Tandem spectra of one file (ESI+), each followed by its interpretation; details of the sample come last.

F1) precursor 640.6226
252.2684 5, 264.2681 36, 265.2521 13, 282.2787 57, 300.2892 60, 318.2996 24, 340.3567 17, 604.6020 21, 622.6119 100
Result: Likely the lipid Cer 40:0;O3 (C40H81NO4, [M+H]+). Elutes at 24.2 min.
Peak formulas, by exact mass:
  m/z 252.2684 C17H34N+
  m/z 264.2681 C18H34N+
  m/z 265.2521 C18H33O+
  m/z 282.2787 C18H36NO+
  m/z 300.2892 C18H38NO2+
  m/z 318.2996 C18H40NO3+
  m/z 340.3567 C22H46NO+
  m/z 604.6020 C40H78NO2+
  m/z 622.6119 C40H80NO3+

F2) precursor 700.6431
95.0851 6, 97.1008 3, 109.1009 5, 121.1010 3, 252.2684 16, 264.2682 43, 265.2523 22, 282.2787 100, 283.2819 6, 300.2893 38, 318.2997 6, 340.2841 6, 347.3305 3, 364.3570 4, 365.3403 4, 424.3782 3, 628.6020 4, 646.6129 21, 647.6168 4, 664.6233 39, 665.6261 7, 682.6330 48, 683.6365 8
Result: Ion C42H86NO6+, likely [M+H]+ of C42H85NO6; structure open. Class: Sphingolipids. Elutes at 24.0 min.
Peak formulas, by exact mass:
  m/z 95.0851 C7H11+
  m/z 109.1009 C8H13+
  m/z 252.2684 C17H34N+
  m/z 264.2682 C18H34N+
  m/z 265.2523 C18H33O+
  m/z 282.2787 C18H36NO+
  m/z 300.2893 C18H38NO2+
  m/z 318.2997 C18H40NO3+
  m/z 340.2841 C20H38NO3+
  m/z 365.3403 C24H45O2+
  m/z 646.6129 C42H80NO3+
  m/z 664.6233 C42H82NO4+
  m/z 682.6330 C42H84NO5+

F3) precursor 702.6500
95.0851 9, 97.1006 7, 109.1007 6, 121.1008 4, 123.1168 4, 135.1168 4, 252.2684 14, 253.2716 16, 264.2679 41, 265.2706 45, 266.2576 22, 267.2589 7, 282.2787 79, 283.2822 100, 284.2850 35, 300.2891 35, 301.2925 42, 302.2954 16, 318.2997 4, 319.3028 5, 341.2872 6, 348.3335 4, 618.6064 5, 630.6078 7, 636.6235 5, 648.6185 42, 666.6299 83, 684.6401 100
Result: The ion is C42H86NO6+. The selected precursor is its M+2 isotope peak. Elutes at 24.0 min.

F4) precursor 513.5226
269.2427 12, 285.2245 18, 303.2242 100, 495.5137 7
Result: The ion is C33H69O3+. A better scan would help confirm this. Some main peaks are unassigned, so the spectrum may be mixed. Elutes at 24.3 min.

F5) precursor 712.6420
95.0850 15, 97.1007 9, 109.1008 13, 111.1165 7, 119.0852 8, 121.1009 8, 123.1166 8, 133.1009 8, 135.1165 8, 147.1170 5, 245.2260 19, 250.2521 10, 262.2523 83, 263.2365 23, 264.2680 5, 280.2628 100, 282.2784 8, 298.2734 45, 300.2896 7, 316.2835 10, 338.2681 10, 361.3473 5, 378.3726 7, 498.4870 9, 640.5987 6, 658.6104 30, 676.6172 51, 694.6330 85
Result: Tentatively the lipid Cer 43:1;O5 (C43H85NO6, [M+H]+). Elutes at 24.2 min.
Peak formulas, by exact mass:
  m/z 95.0850 C7H11+
  m/z 97.1007 C7H13+
  m/z 109.1008 C8H13+
  m/z 111.1165 C8H15+
  m/z 119.0852 C9H11+
  m/z 121.1009 C9H13+
  m/z 123.1166 C9H15+
  m/z 133.1009 C10H13+
  m/z 135.1165 C10H15+
  m/z 147.1170 C11H15+
  m/z 245.2260 C18H29+
  m/z 250.2521 C17H32N+
  m/z 262.2523 C18H32N+
  m/z 263.2365 C18H31O+
  m/z 264.2680 C18H34N+
  m/z 280.2628 C18H34NO+
  m/z 282.2784 C18H36NO+
  m/z 298.2734 C18H36NO2+
  m/z 300.2896 C18H38NO2+
  m/z 316.2835 C18H38NO3+
  m/z 338.2681 C20H36NO3+
  m/z 361.3473 C25H45O+
  m/z 378.3726 C25H48NO+
  m/z 498.4870 C31H64NO3+
  m/z 658.6104 C43H80NO3+
  m/z 694.6330 C43H84NO5+

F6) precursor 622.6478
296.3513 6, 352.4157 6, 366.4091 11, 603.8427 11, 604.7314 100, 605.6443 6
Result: Reads as inorganic or metal-containing ion. Elutes at 24.0 min.

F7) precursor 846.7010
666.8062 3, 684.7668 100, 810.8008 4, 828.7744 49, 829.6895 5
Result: Best ion formula, uncertain: C48H96NO10+. A better scan would help confirm this. Some main peaks are unassigned, so the spectrum may be mixed. Elutes at 24.1 min.

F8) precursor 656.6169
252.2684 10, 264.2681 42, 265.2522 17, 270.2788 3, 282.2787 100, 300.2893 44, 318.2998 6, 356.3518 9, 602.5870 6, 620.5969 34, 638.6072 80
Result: Tentatively the lipid Cer 40:0;O4 (C40H81NO5, [M+H]+). Elutes at 24.0 min.
Peak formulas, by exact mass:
  m/z 252.2684 C17H34N+
  m/z 264.2681 C18H34N+
  m/z 265.2522 C18H33O+
  m/z 282.2787 C18H36NO+
  m/z 300.2893 C18H38NO2+
  m/z 318.2998 C18H40NO3+
  m/z 356.3518 C22H46NO2+
  m/z 602.5870 C40H76NO2+
  m/z 620.5969 C40H78NO3+
  m/z 638.6072 C40H80NO4+

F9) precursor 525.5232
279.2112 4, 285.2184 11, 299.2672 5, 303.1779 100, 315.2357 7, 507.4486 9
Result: The ion is C34H69O3+. A better scan would help confirm this. Some main peaks are unassigned, so the spectrum may be mixed. Elutes at 24.0 min.

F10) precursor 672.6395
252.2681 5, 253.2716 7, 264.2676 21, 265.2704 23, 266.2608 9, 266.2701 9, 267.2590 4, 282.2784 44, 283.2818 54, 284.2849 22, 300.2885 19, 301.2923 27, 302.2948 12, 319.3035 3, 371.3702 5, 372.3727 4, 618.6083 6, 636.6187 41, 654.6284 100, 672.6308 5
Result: The ion is C41H84NO5+. The selected precursor is its M+2 isotope peak. Elutes at 24.3 min.

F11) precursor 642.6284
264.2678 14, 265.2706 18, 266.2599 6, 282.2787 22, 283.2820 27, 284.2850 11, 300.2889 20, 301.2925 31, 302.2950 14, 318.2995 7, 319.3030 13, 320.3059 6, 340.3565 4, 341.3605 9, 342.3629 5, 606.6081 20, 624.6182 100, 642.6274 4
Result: The ion is C40H82NO4+. The selected precursor is its M+2 isotope peak. Elutes at 24.2 min.

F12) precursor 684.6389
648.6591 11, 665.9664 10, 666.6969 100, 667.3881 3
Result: The ion is C42H84NO5+. The selected precursor is its M+2 isotope peak. Elutes at 23.9 min.

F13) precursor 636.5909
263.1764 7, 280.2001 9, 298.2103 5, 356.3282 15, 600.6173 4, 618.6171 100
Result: Best ion formula, uncertain: C40H78NO4+. A better scan would help confirm this. Some main peaks are unassigned, so the spectrum may be mixed. Elutes at 24.0 min.

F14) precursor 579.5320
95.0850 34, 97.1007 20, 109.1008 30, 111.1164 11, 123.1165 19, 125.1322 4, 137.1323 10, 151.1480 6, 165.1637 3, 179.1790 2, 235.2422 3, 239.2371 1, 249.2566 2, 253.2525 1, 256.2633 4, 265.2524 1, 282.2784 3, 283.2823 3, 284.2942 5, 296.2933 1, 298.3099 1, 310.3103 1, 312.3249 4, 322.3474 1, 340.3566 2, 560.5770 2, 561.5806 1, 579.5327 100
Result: Best ion formula, uncertain: C37H71O4+. Elutes at 24.1 min.
Peak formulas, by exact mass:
  m/z 95.0850 C7H11+
  m/z 97.1007 C7H13+
  m/z 109.1008 C8H13+
  m/z 111.1164 C8H15+
  m/z 123.1165 C9H15+
  m/z 125.1322 C9H17+
  m/z 137.1323 C10H17+
  m/z 151.1480 C11H19+
  m/z 165.1637 C12H21+
  m/z 179.1790 C13H23+
  m/z 235.2422 C17H31+
  m/z 249.2566 C18H33+
  m/z 579.5327 C37H71O4+ precursor

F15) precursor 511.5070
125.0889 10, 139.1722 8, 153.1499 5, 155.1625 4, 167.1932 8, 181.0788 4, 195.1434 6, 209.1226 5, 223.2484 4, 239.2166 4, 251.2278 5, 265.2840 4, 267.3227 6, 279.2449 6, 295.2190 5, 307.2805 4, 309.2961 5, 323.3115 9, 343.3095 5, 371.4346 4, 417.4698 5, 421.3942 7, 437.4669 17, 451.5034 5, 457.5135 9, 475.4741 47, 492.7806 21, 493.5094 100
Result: Best ion formula, uncertain: C33H67O3+. A better scan would help confirm this. Elutes at 24.1 min.

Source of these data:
Source given for the study: soil microbial community
Acquired on: LTQ Orbitrap Velos Pro
This injection: treatment: rewetting with water to 19% gravimetric water; method: LC-MS/MS positive mode, reversed-phase lipidomics; time: 10 min after wet-up; material: arid grassland soil
Title: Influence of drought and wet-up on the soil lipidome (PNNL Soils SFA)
